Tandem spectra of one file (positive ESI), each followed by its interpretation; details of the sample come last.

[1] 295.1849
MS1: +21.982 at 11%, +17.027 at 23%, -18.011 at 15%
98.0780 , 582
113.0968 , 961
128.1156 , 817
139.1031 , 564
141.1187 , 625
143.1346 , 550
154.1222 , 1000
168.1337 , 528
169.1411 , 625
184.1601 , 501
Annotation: No confident match or formula. Observed at 3.6 min. Energy setting: 55.

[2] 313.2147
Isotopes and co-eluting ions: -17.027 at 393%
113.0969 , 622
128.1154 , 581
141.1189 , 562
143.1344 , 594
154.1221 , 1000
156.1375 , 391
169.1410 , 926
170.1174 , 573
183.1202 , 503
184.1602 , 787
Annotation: No confident match or formula. Observed at 3.6 min. Energy setting: 55.

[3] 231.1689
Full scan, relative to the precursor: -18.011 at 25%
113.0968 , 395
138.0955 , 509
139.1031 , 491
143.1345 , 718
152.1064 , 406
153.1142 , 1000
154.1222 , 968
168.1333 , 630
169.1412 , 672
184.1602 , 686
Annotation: No annotation. Observed at 3.6 min. Energy setting: 55.

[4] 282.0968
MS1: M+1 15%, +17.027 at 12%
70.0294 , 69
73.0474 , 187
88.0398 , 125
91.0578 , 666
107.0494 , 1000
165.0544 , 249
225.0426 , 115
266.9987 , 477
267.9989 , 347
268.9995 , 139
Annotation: Ion formula probably C13H16NO6+. Some main peaks are unassigned, so the spectrum may be mixed. Observed at 5.1 min. Energy setting: 55.

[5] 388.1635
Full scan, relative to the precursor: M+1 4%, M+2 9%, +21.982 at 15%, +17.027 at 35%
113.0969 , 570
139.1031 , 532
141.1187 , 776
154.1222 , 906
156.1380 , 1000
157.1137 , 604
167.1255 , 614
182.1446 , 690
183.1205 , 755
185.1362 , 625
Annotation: Unassigned. Observed at 5.6 min. Energy setting: 55.

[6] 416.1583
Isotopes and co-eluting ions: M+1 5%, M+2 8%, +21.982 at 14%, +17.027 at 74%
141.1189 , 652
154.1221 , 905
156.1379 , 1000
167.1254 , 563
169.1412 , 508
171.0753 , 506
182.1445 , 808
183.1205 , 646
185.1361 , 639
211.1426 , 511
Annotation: Not annotated. Observed at 6.0 min. Energy setting: 55.

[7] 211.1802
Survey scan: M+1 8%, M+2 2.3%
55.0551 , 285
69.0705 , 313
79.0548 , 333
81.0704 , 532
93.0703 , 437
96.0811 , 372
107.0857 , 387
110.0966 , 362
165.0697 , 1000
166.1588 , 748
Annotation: Ion formula probably C12H23N2O+. This spectrum alone may not be enough to confirm it. Observed at 6.8 min. Energy setting: 55.
Fragment ions: 166.1588 C11H20N+ loss of CH3NO; 110.0966 C7H12N+; 107.0857 C8H11+; 96.0811 C6H10N+; 93.0703 C7H9+; 81.0704 C6H9+; 79.0548 C6H7+; 69.0705 C5H9+; 55.0551 C4H7+

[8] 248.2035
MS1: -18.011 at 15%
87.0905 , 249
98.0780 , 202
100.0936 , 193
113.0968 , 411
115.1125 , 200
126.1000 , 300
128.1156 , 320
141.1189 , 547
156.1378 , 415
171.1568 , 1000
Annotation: Not annotated. Observed at 6.8 min. Energy setting: 55.

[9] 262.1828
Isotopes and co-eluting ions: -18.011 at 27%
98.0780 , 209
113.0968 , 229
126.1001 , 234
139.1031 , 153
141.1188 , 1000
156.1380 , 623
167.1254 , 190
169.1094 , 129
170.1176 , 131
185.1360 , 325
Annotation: Unknown. Observed at 7.0 min. Energy setting: 55.

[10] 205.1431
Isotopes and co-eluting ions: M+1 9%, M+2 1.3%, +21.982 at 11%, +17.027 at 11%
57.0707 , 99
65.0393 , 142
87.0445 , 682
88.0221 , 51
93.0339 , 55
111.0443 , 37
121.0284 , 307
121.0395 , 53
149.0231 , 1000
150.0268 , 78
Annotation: Ion formula probably C10H21O4+. Some main peaks are unassigned, so the spectrum may be mixed. Observed at 7.3 min. Energy setting: 55.

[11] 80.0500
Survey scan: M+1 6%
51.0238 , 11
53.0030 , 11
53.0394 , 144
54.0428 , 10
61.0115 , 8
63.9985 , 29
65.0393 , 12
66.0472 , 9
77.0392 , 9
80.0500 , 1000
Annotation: Mass differences fit HCN to 53.0394. Observed at 7.4 min. Energy setting: 55.

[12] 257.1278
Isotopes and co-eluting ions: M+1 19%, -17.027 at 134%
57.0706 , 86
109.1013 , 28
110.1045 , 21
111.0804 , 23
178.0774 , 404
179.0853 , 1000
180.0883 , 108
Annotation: Ion formula probably C15H17N2O2+. Another ion of the same compound would help confirm this. Observed at 8.0 min. Energy setting: 55.
Fragment ions: 179.0853 C14H11+ loss of CH6N2O2; 178.0774 C14H10+•; 57.0706 C4H9+

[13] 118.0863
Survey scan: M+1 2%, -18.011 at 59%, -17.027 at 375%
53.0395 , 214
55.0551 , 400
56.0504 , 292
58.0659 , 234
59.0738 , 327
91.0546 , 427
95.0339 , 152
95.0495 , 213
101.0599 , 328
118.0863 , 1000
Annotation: Ion formula C5H12NO2+; adduct and structure open. Observed at 8.2 min. Energy setting: 55.
Fragment ions: 118.0863 C5H12NO2+ (precursor); 101.0599 C5H9O2+ loss of NH3; 58.0659 C3H8N+ loss of C2H4O2; 56.0504 C3H6N+ loss of C2H6O2; 55.0551 C4H7+ loss of CH5NO2; 53.0395 C4H5+ loss of CH7NO2

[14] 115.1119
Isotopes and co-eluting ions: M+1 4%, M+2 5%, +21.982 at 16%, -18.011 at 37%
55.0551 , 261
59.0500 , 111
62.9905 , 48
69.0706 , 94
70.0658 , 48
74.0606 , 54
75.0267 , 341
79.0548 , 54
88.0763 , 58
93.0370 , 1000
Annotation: Ion C7H15O+, likely [M+H]+ of C7H14O; structure open. Some main peaks are unassigned, so the spectrum may be mixed. Observed at 8.3 min. Energy setting: 55.

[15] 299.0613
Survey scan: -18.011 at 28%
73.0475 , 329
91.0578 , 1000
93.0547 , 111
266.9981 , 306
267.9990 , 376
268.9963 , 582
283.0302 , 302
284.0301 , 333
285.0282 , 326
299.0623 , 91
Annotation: Low-mass fragments fit 93.0547 C3H9O3+. Observed at 9.8 min. Energy setting: 55.

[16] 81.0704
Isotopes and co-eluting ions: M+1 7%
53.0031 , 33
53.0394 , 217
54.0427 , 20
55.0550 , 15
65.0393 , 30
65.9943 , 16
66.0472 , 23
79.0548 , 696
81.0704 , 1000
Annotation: Mass differences fit C2H4 to 53.0394. Low-mass fragments fit 79.0548 C6H7+. Observed at 11.4 min. Energy setting: 55.

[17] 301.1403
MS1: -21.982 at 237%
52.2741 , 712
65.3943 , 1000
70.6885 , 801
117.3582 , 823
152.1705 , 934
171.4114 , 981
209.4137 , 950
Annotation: Ion formula probably C16H22NaO4+. This scan alone may not settle the call. Some main peaks are unassigned, so the spectrum may be mixed. Observed at 12.2 min. Energy setting: 55.

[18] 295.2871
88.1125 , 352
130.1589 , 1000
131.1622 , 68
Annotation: Low-mass fragments fit 130.1589 C8H20N+, 88.1125 C5H14N+. Observed at 14.9 min. Energy setting: 55.

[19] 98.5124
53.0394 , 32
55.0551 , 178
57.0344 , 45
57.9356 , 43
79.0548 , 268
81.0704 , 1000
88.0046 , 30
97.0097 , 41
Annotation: No annotation. The spectrum may be mixed. Observed at 16.7 min. Energy setting: 55.

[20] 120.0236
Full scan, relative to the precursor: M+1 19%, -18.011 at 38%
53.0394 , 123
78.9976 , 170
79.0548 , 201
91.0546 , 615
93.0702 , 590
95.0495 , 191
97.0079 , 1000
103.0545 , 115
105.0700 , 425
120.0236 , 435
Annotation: No confident match or formula. Observed at 19.4 min. Energy setting: 55.

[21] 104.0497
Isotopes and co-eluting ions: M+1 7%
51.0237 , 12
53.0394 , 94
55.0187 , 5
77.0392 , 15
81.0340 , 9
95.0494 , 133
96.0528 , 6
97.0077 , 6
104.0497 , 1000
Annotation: Ion formula C7H6N+; adduct and structure open. Observed at 19.9 min. Energy setting: 55.

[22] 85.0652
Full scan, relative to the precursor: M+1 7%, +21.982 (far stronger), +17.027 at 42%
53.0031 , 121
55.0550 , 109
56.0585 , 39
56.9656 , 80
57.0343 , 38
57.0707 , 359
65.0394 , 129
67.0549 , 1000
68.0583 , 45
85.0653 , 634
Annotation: Mass differences fit H2O to 67.0549, CO to 57.0707, CH2O to 55.0550. Observed at 20.6 min. Energy setting: 55.

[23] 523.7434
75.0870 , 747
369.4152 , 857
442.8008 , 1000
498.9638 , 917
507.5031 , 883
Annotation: Reads as inorganic or metal-containing ion. Observed at 20.9 min. Energy setting: 55.

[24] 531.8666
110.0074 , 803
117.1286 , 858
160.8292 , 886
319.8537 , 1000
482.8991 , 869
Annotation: Reads as inorganic or metal-containing ion. Observed at 22.7 min. Energy setting: 55.

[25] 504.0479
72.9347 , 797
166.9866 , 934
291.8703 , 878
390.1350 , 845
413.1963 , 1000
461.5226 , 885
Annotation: Reads as inorganic or metal-containing ion. Observed at 22.9 min. Energy setting: 55.

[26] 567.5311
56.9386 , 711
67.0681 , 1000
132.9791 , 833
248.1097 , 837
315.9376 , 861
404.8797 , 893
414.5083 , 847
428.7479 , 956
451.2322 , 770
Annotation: Reads as inorganic or metal-containing ion. Observed at 23.2 min. Energy setting: 55.

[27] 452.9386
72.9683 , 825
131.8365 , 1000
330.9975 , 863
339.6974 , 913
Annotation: Reads as inorganic or metal-containing ion. Observed at 23.2 min. Energy setting: 55.

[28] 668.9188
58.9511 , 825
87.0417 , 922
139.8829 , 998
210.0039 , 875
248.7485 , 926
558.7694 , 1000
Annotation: Reads as inorganic or metal-containing ion. Observed at 23.9 min. Energy setting: 55.

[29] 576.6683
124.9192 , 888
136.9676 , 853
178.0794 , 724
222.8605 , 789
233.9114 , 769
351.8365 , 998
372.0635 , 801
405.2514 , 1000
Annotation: Reads as inorganic or metal-containing ion. Observed at 24.1 min. Energy setting: 55.

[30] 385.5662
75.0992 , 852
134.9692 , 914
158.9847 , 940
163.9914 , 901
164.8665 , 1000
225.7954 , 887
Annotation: Reads as inorganic or metal-containing ion. Observed at 24.7 min. Energy setting: 55.

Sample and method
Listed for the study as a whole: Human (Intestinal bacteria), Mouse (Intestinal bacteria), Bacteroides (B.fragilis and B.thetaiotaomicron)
Instrument: Thermo Q-Exactive HF
Sample: time: 24 h; method: Fmoc-derivatization-LC-HRMS; treatment: 13C-labelled inulin tracer; material: culture medium supernatant
Project: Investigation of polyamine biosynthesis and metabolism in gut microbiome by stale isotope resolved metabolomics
